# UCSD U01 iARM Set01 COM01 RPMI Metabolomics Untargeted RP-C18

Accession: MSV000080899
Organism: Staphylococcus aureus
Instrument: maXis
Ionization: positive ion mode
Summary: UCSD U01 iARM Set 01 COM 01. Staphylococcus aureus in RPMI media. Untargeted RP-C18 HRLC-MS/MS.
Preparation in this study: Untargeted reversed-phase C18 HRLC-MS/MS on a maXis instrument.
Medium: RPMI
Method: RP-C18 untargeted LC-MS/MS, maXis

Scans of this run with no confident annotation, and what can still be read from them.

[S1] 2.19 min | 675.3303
- 675.332 100 [precursor]
- 244.133 18
- 658.305 11 [C27H44N7O12+ (NH3 lost)]
- 546.289 7 [C22H40N7O9+]
- 241.134 6 [C15H17N2O+]
- 659.309 4
- 269.129 4
- 504.246 3
- 529.266 3
- 528.283 3
- 215.142 3
- 286.152 3
- 259.094 3
- 227.106 2
- 147.081 2 [C10H11O+]
- 233.132 2 [C18H17+]
- 245.135 2
- 407.195 2
- 112.093 2
- 547.296 2
- 382.209 2
- 483.261 2
-> Likely formula C27H46N8O12 ([M+H]+, ion C27H47N8O12+). A better scan would help confirm this. (p = 0.79).
Ranked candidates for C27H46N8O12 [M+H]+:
  CC(C)CC(NC(=O)C(CCC(=O)O)NC(=O)C(N)CCCN=C(N)N)C(=O)NC(CCC(=O)O)C(=O)NC(CCC(=O)O)C(=O)O 12%
  CCC(C)C(NC(=O)C(CCC(=O)O)NC(=O)C(N)CCCNC(=N)N)C(=O)NC(CCC(=O)O)C(=O)NC(CCC(=O)O)C(=O)O (in silico) 3%
  something else 85%

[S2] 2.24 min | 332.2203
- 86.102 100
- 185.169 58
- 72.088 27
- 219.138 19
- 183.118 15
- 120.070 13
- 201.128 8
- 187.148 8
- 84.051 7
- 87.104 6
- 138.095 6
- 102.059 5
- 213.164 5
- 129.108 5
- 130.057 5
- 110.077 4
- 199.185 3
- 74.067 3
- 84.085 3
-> Best ion formula, uncertain: C15H30N3O5+. Much of the strong signal is not assigned to this ion.

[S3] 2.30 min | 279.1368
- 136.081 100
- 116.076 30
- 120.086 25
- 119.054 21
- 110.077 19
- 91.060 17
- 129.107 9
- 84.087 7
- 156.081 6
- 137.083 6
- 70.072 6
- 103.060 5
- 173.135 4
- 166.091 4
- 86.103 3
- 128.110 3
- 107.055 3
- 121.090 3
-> Best ion formula, uncertain: C14H19N2O4+. The call may need more than this one scan. Much of the strong signal is not assigned to this ion.

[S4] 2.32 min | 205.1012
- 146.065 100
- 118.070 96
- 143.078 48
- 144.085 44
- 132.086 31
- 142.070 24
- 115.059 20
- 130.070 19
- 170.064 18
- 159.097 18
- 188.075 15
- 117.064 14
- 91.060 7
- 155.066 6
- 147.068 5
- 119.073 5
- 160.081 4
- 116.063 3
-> Losses from the precursor: NH3 to 188.075, H2O + NH3 to 170.064, CH2O2 to 159.097, C2H5NO2 to 130.070. Tentative formulas, best first: C8H17N2O2S+ (score 0.90, explains 86%). Top candidate: [M+H]+ of C8H16N2O2S. If C8H17N2O2S+: assigned ions: 188.075 C8H14NO2S+, 170.064 C8H12NOS+, 159.097 C7H15N2S+, 155.066 C7H11N2S+, 146.065 C6H12NOS+, 144.085 C7H14NS+, 142.070 C7H12NS+, 132.086 C6H14NS+, 130.070 C6H12NS+, 118.070 C5H12NS+, 115.059 C6H11S+.

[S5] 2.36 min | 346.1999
- 201.128 100 [C14H17O+]
- 183.117 90 [C14H15+]
- 102.060 29
- 72.088 25
- 156.107 25
- 138.096 20
- 84.051 18
- 118.091 11
- 217.159 8
- 155.123 6
- 184.120 6
- 202.131 6
- 211.112 3
- 229.122 3
- 86.102 3
-> Best ion formula, uncertain: C15H28N3O6+. The call may need more than this one scan. (p = 0.59).
Ranked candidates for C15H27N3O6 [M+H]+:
  Leu-Val-Asp, CC(C)CC(N)C(=O)NC(C(=O)NC(CC(=O)O)C(=O)O)C(C)C 21%
  Ile-Val-Asp, CCC(C)C(N)C(=O)NC(C(=O)NC(CC(=O)O)C(=O)O)C(C)C 5%
  something else 74%

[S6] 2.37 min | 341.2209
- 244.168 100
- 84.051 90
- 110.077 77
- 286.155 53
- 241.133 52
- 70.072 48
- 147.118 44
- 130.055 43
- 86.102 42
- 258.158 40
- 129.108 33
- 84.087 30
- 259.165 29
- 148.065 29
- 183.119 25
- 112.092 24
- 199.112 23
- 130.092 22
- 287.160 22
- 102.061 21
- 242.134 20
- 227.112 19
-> Best ion formula, uncertain: C16H29N4O4+. A better scan would help confirm this. Much of the strong signal is not assigned to this ion.

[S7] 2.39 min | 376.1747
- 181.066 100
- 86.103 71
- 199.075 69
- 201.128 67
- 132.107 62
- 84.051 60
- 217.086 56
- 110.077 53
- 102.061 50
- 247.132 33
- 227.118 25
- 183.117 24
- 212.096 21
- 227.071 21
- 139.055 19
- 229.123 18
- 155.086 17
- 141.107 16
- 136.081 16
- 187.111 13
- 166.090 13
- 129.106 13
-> Losses from the precursor: C5H7NO3 to 247.132.

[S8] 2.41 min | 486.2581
- 245.117 100 [C15H17O3+]
- 131.123 26
- 86.102 21
- 246.120 15
- 70.072 12
- 208.101 10
- 242.154 10 [C16H20NO+]
- 225.128 7 [C16H17O+]
- 148.066 5
- 355.165 4
- 209.099 4
- 181.102 3
- 214.159 3
-> Best ion formula, uncertain: C21H36N5O8+. (p = 0.54)

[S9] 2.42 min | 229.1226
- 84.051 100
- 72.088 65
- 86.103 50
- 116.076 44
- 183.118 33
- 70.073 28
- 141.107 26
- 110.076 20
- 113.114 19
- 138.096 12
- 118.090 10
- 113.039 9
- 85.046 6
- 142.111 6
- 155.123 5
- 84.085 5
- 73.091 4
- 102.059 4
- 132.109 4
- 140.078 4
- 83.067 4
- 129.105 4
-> Losses from the precursor: CH2O2 to 183.118.

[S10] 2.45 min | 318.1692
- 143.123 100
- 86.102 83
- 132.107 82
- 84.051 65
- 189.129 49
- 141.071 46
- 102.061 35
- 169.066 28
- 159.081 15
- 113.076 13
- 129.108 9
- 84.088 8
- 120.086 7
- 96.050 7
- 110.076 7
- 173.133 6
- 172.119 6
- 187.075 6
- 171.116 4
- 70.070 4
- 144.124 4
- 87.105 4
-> Best ion formula, uncertain: C13H24N3O6+. The call may need more than this one scan. Much of the strong signal is not assigned to this ion.

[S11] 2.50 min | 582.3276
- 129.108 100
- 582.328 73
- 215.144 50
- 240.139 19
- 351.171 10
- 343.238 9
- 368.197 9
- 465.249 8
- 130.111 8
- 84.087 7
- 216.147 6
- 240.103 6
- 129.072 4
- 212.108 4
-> Likely formula C26H43N7O8 ([M+H]+, ion C26H44N7O8+).

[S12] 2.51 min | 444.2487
- 230.118 100 [C14H16NO2+]
- 244.134 53 [C15H18NO2+]
- 147.082 24 [C10H11O+]
- 213.092 20 [C14H13O2+]
- 70.072 17
- 173.134 14 [C13H17+]
- 185.170 14
- 86.103 14
- 133.066 11 [C9H9O+]
- 231.121 10
- 130.055 8
- 245.137 8
- 227.107 6 [C15H15O2+]
- 169.139 3
-> Likely formula C19H33N5O7 ([M+H]+, ion C19H34N5O7+). A better scan would help confirm this. (p = 0.72).
Ranked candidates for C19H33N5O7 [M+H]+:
  CCC(C)C(NC(=O)C(N)CO)C(=O)N1CCCC1C(=O)NC(CCC(N)=O)C(=O)O (in silico) 9%
  CC(C)CC(NC(=O)C(N)CO)C(=O)N1CCCC1C(=O)NC(CCC(N)=O)C(=O)O (in silico) 5%
  something else 86%

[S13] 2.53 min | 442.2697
- 230.118 100 [C14H16NO2+]
- 244.134 80
- 147.082 39 [C10H11O+]
- 213.092 22 [C14H13O2+]
- 173.134 21 [C13H17+]
- 70.072 20
- 86.103 15
- 185.170 13
- 231.121 13
- 227.107 12 [C15H15O2+]
- 133.066 11 [C9H9O+]
- 130.056 10
- 245.137 9
- 169.139 5
-> Likely formula C20H35N5O6 ([M+H]+, ion C20H36N5O6+). A better scan would help confirm this. (p = 0.87).
Ranked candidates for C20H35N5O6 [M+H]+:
  CCC(C)C(N)C(=O)NC(C(=O)N1CCCC1C(=O)NC(CC(N)=O)C(=O)O)C(C)C (in silico) 7%
  CC(C)CC(N)C(=O)NC(C(=O)N1CCCC1C(=O)NC(CC(N)=O)C(=O)O)C(C)C (in silico) 3%
  something else 90%

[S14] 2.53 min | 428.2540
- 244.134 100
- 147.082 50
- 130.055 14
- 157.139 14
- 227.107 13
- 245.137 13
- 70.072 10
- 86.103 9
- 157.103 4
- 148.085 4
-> Best ion formula, uncertain: C19H34N5O6+. A better scan would help confirm this. Much of the strong signal is not assigned to this ion.

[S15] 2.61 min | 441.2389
- 169.139 100
- 244.135 65 [C15H18NO2+]
- 227.108 58 [C15H15O2+]
- 197.134 48 [C15H17+]
- 147.082 31 [C10H11O+]
- 70.072 25
- 116.076 22
- 326.176 21
- 173.134 19 [C13H17+]
- 230.120 19 [C14H16NO2+]
- 170.142 11
- 130.055 11
- 86.103 9
- 228.110 9
- 201.130 8
- 183.154 7
- 229.123 7 [C15H17O2+]
- 198.136 7
- 129.108 6
- 213.093 5 [C14H13O2+]
- 343.203 4
- 102.061 4
-> Best ion formula, uncertain: C20H33N4O7+. The call may need more than this one scan. (p = 0.57)

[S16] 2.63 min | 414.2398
- 244.135 100 [C15H18NO2+]
- 147.082 64 [C10H11O+]
- 143.124 21
- 130.056 20
- 70.072 18
- 213.129 16 [C15H17O+]
- 227.108 14 [C15H15O2+]
- 245.137 14
- 86.103 11
- 183.155 5
- 214.131 4
- 148.085 4
- 116.076 4
- 129.108 3
- 316.192 3
-> Best ion formula, uncertain: C18H32N5O6+. A better scan would help confirm this. (p = 0.71).
Ranked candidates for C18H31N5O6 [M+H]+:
  CCC(C)C(NC(=O)CN)C(=O)N1CCCC1C(=O)NC(CCC(N)=O)C(=O)O (in silico) 7%
  CC(C)CC(NC(=O)CN)C(=O)N1CCCC1C(=O)NC(CCC(N)=O)C(=O)O (in silico) 3%
  something else 90%

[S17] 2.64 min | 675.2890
- 332.151 100
- 244.134 38 [C15H18NO2+]
- 245.082 22
- 235.098 18
- 333.153 17
- 185.098 17
- 157.103 8
- 504.251 8
- 217.088 7
- 227.072 6
- 233.134 5
- 314.140 5
- 70.073 5
- 344.150 5
- 431.220 4
- 147.082 4
- 675.289 4 [precursor]
- 245.137 3
- 261.129 3
-> Likely formula C27H42N6O14 ([M+H]+, ion C27H43N6O14+). A better scan would help confirm this. (p = 0.79)

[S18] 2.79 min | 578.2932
- 229.161 100
- 376.198 34
- 185.099 27 [C10H17OS+]
- 332.135 25
- 514.295 24
- 312.199 23
- 350.145 22 [C14H24NO9+]
- 259.081 17
- 268.137 16
- 230.164 15
- 203.109 15 [C10H19O2S+]
- 314.178 14
- 120.054 11 [C6H6N3+]
- 175.114 10 [C9H19OS+]
- 217.127 10 [C11H21O2S+]
- 267.140 10
- 358.186 10
- 428.221 9
- 70.073 8
- 515.298 7
- 377.200 7
- 181.104 7 [C11H17S+]
-> Best ion formula, uncertain: C24H44N5O9S+. A better scan would help confirm this. (p = 0.70)

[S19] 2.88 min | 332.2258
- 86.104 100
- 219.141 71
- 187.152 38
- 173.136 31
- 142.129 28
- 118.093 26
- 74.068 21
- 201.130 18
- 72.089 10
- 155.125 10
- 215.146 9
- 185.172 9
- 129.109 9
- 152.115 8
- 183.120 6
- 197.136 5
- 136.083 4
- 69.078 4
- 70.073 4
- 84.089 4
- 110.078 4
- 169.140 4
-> Best ion formula, uncertain: C20H30NO3+. The call may need more than this one scan. Much of the strong signal is not assigned to this ion.

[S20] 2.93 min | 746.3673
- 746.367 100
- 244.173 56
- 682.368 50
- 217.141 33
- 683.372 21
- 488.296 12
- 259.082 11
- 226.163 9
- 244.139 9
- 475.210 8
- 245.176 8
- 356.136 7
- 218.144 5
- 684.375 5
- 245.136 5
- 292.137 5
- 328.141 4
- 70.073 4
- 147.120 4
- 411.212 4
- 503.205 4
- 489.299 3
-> Tentative formulas, best first: C42H56N3O5S2+ (score 0.20, explains 97%).

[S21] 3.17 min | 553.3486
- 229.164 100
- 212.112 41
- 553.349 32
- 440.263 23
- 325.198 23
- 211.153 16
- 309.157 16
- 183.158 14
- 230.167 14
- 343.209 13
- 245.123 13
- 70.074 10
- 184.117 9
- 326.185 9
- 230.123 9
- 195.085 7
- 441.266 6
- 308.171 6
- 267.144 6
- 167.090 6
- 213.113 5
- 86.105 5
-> Tentative formulas, best first: C33H49N2O3S+ (score 0.14, explains 91%).

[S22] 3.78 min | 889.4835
- 383.232 100
- 627.352 41
- 889.483 30 [precursor]
- 229.159 24 [C16H21O+]
- 384.235 22
- 628.355 16
- 286.180 11
- 245.132 10
- 263.143 9 [C19H19O+]
- 360.195 9
- 217.138 9
- 399.205 6
- 530.299 5
- 790.415 4
- 235.148 4
- 507.262 4
- 155.086 3
- 629.357 3
- 385.237 3
-> [M+H]+ of C46H64N8O10; a weak lead is CCC(C)C(NC(=O)C1CCCN1C(=O)CNC(=O)C1CCCN1C(=O)C(Cc1ccccc1)NC(=O)C1CCCN1C(=O)C(Cc1ccc(O)cc1)NC(=O)C(N)C(C)C)C(=O)O or something close to it. Likely class: Carboxylic acids and derivatives. (p = 0.51).
Ranked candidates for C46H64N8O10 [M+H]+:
  CCC(C)C(NC(=O)C1CCCN1C(=O)CNC(=O)C1CCCN1C(=O)C(Cc1ccccc1)NC(=O)C1CCCN1C(=O)C(Cc1ccc(O)cc1)NC(=O)C(N)C(C)C)C(=O)O 38%
  something else 62%
